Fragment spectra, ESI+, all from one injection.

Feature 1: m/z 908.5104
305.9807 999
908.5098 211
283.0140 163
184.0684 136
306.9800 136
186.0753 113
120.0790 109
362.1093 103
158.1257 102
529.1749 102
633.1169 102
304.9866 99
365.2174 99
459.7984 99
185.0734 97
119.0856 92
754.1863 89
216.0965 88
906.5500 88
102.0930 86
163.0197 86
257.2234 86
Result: Low-mass fragments fit 102.0930 C5H12NO+. No formula scored well. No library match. Eluted at 749 s.

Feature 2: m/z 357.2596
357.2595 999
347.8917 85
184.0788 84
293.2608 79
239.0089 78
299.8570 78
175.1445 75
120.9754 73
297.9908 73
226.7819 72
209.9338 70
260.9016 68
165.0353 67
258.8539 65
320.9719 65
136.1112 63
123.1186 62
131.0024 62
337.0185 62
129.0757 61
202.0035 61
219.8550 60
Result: Best ion formula, uncertain: C19H37N2O2S+. This ion alone may not settle the call. Eluted at 517 s.

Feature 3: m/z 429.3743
165.0913 999 C10H13O2+
164.0832 309
191.1073 303 C12H15O2+
177.0901 219 C11H13O2+
166.0939 168
206.1290 166
149.0961 159 C10H13O+
205.1221 154 C13H17O2+
247.1696 129 C16H23O2+
419.2403 127
157.0601 125
282.2663 122
129.0310 118
257.1881 118 C18H25O+
120.0767 117
427.2939 117
173.1340 115 C13H17+
163.1160 111
188.1498 111
190.1016 111
215.1769 111 C16H23+
72.9609 110
Result: Best ion formula, uncertain: C29H49O2+. Confidence 0.54. Eluted at 823 s.

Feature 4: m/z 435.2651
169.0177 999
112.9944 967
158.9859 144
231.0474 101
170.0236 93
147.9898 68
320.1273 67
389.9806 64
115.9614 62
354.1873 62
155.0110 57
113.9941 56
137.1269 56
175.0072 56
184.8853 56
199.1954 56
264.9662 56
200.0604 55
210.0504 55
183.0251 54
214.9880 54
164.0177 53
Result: Ranked ion formulas (unconfirmed): C24H39N2O3S+ 0.09. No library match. Eluted at 705 s.

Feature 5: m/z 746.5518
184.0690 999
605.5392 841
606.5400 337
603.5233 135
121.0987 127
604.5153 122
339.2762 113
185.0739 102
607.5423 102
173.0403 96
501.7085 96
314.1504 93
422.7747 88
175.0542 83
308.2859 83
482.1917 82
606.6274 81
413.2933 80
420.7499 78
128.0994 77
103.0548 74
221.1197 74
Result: Losses from the precursor: C2H8NO4P to 605.5392. No formula scored well. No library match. Eluted at 733 s.

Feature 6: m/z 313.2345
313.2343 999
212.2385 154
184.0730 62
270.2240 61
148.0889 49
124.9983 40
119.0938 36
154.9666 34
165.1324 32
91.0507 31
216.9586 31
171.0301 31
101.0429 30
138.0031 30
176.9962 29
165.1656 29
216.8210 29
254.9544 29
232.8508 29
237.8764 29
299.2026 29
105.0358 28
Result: No formula scored well. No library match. Eluted at 514 s.

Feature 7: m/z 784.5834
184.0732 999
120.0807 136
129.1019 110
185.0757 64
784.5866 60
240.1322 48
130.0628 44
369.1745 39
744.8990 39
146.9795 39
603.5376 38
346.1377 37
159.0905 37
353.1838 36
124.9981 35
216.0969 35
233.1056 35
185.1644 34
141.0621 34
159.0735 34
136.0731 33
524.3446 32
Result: Probably PC 36:3, C44H82NO8P, as [M+H]+. Confidence 0.76. Eluted at 982 s.

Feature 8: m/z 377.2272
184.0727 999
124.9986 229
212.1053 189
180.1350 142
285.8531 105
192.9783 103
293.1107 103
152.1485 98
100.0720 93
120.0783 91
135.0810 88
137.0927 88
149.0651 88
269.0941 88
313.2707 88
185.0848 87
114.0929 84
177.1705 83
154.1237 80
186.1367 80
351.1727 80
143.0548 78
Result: Low-mass fragments fit 114.0929 C6H12NO+. No formula scored well. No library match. Eluted at 531 s.

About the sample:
Organism or sample type: Homo sapiens
MS platform: maXis
Preparation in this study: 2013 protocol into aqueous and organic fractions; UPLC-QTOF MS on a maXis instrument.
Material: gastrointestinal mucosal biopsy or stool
Method: aqueous extract, maXis
Study: Human dataset
